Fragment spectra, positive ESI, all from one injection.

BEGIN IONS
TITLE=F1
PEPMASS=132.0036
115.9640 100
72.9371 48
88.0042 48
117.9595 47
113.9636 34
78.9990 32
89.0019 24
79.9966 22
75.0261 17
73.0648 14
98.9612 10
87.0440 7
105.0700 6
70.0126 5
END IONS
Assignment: Formula: undetermined. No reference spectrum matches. tR 8.6 min.

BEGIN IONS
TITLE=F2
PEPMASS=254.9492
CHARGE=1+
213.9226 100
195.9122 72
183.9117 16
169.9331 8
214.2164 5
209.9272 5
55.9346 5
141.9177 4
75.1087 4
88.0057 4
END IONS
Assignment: Likely inorganic or metal-containing ion. tR 5.3 min.

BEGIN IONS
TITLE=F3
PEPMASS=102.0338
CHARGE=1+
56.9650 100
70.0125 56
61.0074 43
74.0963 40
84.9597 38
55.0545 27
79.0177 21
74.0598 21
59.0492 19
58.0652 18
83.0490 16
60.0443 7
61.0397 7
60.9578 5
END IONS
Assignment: Formula: undetermined. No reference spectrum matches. tR 5.4 min.

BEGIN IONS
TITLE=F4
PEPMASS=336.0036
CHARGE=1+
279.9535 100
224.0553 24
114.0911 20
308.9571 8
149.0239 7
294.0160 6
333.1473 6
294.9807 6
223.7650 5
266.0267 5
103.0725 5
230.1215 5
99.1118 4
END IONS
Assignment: Formula candidates: C13H12ClKNO5+, score 0.08. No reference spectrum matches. tR 7.2 min.

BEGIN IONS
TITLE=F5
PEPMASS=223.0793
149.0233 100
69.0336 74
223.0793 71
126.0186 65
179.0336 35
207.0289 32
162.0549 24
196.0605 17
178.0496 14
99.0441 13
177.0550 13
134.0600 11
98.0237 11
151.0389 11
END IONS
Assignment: The ion is C11H12NO4+. What was isolated is the M+1 isotope of that ion. tR 7.5 min.

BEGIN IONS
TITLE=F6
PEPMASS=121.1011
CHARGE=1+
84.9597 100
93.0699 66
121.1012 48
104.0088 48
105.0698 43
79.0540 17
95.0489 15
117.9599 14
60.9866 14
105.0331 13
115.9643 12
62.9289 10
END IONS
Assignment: Tentative composition C9H13+. tR 7.3 min.

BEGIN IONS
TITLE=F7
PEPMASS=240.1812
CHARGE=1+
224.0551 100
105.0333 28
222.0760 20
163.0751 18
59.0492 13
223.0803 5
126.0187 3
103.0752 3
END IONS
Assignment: Tentative composition C10H26NO5+. The call may need more than this one scan. Some main peaks are unassigned, so the spectrum may be mixed. tR 7.7 min.

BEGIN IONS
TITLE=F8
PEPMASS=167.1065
84.9596 100
125.0596 80 C7H9O2+ (C3H6 lost)
149.0959 30 C10H13O+ (H2O lost)
121.0647 26 C8H9O+ (C2H6O lost)
121.1011 20 C9H13+ (CH2O2 lost)
109.0646 16 C7H9O+ (C3H6O lost)
107.0491 15 C7H7O+ (C3H8O lost)
73.0647 13 C4H9O+ (C6H6O lost)
105.9631 8
167.1069 8 C10H15O2+ precursor
111.0205 8
126.9717 7
135.0552 7
108.9614 7
END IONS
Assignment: Ion C10H15O2+, likely [M+H]+ of C10H14O2; structure open. tR 7.3 min.

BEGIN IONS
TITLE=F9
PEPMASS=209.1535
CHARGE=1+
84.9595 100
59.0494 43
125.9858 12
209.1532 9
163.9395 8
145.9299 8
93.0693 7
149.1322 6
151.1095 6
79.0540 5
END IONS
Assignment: The ion is C13H21O2+. This scan alone may not settle the call. Some main peaks are unassigned, so the spectrum may be mixed. tR 6.5 min.

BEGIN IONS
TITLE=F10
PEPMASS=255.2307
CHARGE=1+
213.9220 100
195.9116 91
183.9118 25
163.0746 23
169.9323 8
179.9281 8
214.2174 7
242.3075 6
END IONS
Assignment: Likely inorganic or metal-containing ion. tR 5.8 min.

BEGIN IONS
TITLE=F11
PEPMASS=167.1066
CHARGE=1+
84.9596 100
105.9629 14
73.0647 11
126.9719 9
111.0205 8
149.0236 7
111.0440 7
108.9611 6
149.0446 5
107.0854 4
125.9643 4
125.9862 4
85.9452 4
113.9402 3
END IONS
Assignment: Ion C10H15O2+, likely [M+H]+ of C10H14O2; structure open. Some main peaks are unassigned, so the spectrum may be mixed. tR 5.1 min.

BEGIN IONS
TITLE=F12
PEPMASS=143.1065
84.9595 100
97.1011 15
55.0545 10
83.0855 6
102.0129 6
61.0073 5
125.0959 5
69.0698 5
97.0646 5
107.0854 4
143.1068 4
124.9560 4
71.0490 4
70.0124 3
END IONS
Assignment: Ion C8H15O2+, likely [M+H]+ of C8H14O2; structure open. Some main peaks are unassigned, so the spectrum may be mixed. tR 6.4 min.

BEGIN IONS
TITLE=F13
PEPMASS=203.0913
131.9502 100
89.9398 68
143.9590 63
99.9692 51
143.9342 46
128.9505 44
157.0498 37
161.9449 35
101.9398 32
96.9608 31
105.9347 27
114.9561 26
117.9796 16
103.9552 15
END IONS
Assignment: Likely inorganic or metal-containing ion. tR 6.3 min.

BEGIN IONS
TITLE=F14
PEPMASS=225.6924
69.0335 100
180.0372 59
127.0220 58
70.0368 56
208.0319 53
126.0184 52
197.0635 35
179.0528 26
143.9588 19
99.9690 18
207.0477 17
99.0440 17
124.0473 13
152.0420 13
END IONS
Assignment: Formula: undetermined. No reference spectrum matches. tR 7.3 min.

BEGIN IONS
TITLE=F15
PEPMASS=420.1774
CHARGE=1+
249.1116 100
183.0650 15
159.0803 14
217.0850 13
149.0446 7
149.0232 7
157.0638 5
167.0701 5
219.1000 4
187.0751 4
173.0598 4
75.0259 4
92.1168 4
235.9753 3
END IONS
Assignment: Formula candidates: C20H26N3O7+, score 0.20. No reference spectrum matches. tR 8.8 min.

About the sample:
Listed for the study as a whole: Aspergillaceae sp., Meruliaceae sp.
Acquired on: Q Exactive Plus
Method: reverse phase LC-MS/MS, Q Exactive Plus
Extract: ethanol swab extract
Material: surface swab of wetted wood coupon (microbial growth)
Data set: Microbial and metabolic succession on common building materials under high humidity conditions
Tags: metabolomics, built environment, wood
